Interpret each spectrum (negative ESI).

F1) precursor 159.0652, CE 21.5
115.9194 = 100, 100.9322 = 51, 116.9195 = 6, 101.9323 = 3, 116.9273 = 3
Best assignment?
Reads as inorganic or metal-containing ion. (p = 0.80) The spectrum may be mixed. RT 41.0 min.

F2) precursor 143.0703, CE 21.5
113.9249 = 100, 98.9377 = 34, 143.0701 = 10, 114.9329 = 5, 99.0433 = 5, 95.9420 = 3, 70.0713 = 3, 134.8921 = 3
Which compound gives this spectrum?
Reads as inorganic or metal-containing ion. This scan alone may not settle the call. (p = 0.78) The spectrum may be mixed. RT 41.0 min.

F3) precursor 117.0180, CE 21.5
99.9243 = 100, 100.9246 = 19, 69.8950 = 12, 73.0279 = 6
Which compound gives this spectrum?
Reads as inorganic or metal-containing ion. (p = 0.80) The spectrum may be mixed. RT 41.0 min.

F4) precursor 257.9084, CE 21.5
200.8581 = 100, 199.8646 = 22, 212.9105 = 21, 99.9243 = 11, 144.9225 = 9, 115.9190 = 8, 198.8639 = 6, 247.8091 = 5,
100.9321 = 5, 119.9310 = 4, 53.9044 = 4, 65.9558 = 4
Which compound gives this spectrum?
Reads as inorganic or metal-containing ion. (p = 0.80). RT 41.0 min.

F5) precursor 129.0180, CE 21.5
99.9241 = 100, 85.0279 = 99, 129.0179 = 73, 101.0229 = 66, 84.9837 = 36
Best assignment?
Reads as inorganic or metal-containing ion. (p = 0.80) The spectrum may be mixed. RT 41.0 min.

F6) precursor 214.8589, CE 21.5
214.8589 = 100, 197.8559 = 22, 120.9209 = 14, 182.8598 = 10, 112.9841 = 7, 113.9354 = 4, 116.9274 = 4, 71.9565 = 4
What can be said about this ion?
Reads as inorganic or metal-containing ion. (p = 0.80) The spectrum may be mixed. RT 41.0 min.

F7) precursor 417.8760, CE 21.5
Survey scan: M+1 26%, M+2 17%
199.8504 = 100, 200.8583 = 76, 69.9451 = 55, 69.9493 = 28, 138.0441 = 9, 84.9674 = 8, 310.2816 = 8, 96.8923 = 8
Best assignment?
Reads as inorganic or metal-containing ion. (p = 0.65). RT 41.0 min.

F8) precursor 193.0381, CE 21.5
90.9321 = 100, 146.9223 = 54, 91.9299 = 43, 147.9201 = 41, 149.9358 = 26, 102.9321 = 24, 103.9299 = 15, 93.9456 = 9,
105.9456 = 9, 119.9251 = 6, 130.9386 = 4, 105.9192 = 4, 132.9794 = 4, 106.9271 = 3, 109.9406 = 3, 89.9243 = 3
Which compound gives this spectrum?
Reads as inorganic or metal-containing ion. (p = 0.80) The spectrum may be mixed. RT 41.0 min.

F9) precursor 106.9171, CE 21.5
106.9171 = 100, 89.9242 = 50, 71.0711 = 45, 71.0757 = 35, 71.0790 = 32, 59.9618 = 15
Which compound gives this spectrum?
Reads as inorganic or metal-containing ion. This scan alone may not settle the call. (p = 0.78). RT 41.0 min.

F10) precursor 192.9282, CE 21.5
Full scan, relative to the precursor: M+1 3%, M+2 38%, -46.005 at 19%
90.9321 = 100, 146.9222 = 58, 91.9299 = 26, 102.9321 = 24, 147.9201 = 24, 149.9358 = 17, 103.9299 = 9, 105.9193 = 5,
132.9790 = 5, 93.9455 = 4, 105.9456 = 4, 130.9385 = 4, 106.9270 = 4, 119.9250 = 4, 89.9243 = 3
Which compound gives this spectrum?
Reads as inorganic or metal-containing ion. (p = 0.80). RT 41.0 min.

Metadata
Species: Solanum lycopersicum
Acquired on: Thermo Q Exactive Plus Orbitrap
Method: C30 reversed phase, negative mode
Strain: Moneymaker
Treatment: control (no waterlogging)
Extract: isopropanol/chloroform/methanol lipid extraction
Material: roots
Run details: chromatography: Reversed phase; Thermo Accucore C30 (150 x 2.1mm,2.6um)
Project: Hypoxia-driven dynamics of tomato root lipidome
